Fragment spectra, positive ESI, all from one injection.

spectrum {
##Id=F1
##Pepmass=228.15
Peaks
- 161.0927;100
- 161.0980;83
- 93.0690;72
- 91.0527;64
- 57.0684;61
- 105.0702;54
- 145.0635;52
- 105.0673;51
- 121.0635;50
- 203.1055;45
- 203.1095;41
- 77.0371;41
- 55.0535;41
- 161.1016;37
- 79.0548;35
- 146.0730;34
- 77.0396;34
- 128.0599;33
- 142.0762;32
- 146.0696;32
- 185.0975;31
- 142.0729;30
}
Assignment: Low-mass fragments fit 105.0702 C8H9+. Retention time: 17.2 min.

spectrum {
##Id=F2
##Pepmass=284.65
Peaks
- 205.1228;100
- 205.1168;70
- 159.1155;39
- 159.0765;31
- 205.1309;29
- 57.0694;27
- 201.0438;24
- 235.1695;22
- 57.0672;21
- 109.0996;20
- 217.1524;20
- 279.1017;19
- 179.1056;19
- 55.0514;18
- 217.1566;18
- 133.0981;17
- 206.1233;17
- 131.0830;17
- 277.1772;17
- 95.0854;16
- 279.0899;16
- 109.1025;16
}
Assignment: Not annotated. Retention time: 17.2 min.

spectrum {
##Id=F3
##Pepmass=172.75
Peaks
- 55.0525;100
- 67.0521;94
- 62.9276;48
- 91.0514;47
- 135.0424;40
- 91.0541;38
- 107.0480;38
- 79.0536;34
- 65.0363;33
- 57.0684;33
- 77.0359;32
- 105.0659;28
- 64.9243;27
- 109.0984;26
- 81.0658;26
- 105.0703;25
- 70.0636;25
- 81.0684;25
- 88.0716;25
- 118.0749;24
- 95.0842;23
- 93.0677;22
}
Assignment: Unknown. Retention time: 17.6 min.

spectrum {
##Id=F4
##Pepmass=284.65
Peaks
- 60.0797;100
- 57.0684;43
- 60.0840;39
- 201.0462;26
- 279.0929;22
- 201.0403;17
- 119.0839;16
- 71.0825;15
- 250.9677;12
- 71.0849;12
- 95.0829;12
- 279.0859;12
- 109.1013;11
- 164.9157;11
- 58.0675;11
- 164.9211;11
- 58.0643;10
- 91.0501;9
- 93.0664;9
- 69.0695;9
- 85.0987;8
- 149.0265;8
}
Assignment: Low-mass fragments fit 69.0695 C5H9+. Retention time: 17.7 min.

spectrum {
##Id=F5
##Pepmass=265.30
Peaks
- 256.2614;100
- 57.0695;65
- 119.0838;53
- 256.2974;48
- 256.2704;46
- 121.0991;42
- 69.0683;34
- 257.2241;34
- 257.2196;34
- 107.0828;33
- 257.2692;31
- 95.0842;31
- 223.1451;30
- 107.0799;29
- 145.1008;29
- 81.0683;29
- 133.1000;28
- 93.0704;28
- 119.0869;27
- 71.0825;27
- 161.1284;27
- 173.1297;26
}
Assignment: Low-mass fragments fit 57.0695 C4H9+. Retention time: 17.8 min.

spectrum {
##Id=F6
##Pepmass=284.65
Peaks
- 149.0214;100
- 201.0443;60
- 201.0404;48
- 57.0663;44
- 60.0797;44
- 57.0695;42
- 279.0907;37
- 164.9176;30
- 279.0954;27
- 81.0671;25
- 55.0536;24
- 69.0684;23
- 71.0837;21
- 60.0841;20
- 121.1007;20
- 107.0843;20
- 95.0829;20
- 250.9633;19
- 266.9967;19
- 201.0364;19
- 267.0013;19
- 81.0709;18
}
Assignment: Low-mass fragments fit 57.0695 C4H9+. Retention time: 18.1 min.

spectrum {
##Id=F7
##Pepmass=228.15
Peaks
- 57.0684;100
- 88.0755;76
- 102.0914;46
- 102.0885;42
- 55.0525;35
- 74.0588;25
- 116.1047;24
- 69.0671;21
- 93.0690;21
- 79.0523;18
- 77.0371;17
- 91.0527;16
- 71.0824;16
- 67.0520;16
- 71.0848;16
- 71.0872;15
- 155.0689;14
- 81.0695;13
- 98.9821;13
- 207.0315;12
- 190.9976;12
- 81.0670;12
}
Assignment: Low-mass fragments fit 81.0695 C6H9+. Retention time: 18.1 min.

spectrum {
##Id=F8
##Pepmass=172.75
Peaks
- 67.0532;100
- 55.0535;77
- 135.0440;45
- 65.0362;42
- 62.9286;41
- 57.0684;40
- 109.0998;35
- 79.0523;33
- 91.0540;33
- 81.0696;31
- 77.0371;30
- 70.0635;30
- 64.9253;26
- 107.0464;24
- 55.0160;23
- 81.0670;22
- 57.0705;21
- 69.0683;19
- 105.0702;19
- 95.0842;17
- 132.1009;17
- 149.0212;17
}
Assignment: Not annotated. Retention time: 18.2 min.

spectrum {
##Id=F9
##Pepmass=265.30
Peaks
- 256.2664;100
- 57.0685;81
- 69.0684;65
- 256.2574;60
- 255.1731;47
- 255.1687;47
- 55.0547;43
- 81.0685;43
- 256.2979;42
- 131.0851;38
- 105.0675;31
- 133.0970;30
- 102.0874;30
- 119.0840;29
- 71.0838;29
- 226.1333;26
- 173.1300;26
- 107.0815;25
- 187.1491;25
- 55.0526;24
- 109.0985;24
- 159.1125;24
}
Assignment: Low-mass fragments fit 55.0547 C4H7+. Retention time: 18.5 min.

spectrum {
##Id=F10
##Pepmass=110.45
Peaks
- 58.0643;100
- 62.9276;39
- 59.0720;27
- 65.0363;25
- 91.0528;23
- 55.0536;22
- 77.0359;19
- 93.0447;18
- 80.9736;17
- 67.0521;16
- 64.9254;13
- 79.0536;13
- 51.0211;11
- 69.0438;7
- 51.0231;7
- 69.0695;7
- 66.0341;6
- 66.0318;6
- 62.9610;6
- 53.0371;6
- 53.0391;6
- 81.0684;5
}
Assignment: Not annotated. Retention time: 18.7 min.

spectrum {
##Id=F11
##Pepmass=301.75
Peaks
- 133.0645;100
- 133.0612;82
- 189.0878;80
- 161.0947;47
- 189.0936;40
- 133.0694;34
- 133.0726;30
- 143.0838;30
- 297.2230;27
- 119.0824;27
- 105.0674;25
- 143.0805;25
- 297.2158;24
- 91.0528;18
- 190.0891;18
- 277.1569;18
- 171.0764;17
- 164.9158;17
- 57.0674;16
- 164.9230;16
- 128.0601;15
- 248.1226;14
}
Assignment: No confident match or formula. Retention time: 18.7 min.

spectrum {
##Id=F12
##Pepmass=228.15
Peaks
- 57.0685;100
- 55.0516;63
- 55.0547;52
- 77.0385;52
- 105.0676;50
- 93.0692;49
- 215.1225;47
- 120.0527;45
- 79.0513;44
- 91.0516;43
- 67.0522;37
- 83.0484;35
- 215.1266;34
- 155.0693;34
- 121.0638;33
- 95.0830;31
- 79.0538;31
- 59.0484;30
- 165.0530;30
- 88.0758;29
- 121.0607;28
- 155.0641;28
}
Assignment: Low-mass fragments fit 77.0385 C6H5+, 55.0547 C4H7+. Retention time: 19.2 min.

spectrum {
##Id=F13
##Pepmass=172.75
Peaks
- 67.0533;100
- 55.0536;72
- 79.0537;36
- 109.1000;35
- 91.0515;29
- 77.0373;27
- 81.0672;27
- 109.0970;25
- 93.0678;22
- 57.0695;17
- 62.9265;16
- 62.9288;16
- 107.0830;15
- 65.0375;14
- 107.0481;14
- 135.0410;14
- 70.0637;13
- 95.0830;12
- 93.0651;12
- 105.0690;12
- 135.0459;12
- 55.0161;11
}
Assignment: Unassigned. Retention time: 19.3 min.

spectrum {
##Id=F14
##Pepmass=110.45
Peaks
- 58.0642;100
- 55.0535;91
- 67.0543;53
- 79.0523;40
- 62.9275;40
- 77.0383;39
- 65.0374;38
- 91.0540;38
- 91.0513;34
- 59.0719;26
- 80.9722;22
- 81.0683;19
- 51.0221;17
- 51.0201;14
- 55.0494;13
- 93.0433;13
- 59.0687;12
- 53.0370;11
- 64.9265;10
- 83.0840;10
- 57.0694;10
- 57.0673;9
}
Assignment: Unknown. Retention time: 19.5 min.

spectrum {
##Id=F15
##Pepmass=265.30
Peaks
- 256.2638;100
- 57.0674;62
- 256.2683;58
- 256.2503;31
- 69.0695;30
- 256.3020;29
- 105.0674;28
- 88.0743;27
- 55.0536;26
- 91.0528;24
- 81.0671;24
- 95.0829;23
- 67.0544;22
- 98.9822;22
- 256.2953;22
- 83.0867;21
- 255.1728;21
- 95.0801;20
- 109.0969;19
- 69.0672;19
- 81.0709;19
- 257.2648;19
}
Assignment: No annotation. Retention time: 19.5 min.

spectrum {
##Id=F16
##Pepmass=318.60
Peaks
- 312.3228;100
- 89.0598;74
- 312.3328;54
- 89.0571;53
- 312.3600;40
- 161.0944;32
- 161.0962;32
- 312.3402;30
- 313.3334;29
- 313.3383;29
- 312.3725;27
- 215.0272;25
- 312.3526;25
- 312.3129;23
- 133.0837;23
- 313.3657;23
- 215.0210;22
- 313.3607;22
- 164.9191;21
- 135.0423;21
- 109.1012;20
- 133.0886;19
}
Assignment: Low-mass fragments fit 109.1012 C8H13+, 89.0598 C4H9O2+. Retention time: 19.7 min.

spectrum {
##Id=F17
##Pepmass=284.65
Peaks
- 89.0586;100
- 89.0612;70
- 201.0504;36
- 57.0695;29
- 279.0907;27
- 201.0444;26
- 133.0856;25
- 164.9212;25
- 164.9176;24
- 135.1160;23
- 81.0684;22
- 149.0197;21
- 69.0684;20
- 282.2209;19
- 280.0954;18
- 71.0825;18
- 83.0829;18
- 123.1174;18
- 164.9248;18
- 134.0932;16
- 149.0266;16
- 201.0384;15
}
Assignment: Low-mass fragments fit 57.0695 C4H9+. Retention time: 19.9 min.

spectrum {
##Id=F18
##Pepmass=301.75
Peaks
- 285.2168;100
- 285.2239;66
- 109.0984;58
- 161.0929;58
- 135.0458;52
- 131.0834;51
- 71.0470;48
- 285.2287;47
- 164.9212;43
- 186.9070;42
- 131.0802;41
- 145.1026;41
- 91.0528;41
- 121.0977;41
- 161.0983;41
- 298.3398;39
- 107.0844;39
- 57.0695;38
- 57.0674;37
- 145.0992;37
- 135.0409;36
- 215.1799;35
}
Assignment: Low-mass fragments fit 57.0695 C4H9+. Retention time: 19.9 min.

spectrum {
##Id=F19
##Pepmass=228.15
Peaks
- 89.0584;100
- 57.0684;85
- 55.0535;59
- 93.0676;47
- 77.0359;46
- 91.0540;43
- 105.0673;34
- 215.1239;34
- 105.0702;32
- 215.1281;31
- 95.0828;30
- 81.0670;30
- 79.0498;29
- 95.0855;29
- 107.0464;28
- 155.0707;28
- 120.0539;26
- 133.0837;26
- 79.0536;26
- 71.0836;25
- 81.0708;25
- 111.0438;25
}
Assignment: Low-mass fragments fit 105.0702 C8H9+, 95.0855 C7H11+, 91.0540 C7H7+. Retention time: 20.0 min.

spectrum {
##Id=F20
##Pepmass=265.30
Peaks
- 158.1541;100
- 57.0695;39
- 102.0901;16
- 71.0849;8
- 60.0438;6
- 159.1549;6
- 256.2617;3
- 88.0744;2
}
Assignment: Low-mass fragments fit 57.0695 C4H9+. Retention time: 20.0 min.

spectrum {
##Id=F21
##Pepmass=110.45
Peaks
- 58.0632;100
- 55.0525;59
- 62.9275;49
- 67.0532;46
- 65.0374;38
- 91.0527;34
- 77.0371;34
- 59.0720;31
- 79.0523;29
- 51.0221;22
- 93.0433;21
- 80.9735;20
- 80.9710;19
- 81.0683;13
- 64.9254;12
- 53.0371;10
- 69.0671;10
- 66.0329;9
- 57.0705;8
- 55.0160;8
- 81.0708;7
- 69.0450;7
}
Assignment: No confident match or formula. Retention time: 20.2 min.

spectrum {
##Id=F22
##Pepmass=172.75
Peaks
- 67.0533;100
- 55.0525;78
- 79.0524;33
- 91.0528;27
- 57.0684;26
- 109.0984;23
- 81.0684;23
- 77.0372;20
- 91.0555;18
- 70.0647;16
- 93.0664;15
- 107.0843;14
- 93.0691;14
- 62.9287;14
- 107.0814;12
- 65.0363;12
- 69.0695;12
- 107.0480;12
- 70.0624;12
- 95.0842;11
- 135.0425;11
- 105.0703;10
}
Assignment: No confident match or formula. Retention time: 20.7 min.

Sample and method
Species named by the depositors: Water
Run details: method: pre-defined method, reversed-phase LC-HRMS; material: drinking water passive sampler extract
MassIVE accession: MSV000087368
